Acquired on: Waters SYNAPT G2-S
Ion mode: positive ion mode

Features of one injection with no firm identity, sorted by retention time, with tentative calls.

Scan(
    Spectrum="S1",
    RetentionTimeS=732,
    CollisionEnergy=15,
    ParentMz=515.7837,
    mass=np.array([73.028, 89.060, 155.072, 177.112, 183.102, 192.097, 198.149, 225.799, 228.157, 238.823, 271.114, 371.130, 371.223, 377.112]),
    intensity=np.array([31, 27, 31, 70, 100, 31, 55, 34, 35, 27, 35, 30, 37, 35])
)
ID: Low-mass fragments fit 89.060 C4H9O2+, 73.028 C3H5O2+. The spectrum may be mixed.

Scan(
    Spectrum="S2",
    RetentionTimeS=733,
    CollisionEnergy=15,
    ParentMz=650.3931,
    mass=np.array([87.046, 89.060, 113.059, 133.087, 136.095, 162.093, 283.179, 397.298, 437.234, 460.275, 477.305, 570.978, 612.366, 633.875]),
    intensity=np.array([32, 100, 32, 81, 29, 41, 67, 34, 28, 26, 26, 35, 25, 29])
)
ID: Reads as multiply charged ion. Another ion of the same compound would help confirm this.

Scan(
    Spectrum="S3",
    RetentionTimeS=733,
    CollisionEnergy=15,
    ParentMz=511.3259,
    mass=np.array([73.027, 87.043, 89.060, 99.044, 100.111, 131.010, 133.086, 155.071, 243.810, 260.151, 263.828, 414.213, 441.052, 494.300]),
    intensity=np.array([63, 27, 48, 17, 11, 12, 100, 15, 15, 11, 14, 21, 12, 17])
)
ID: Mass differences fit NH3 to 494.300. Low-mass fragments fit 100.111 C6H14N+, 89.060 C4H9O2+, 87.043 C4H7O2+, 73.027 C3H5O2+.
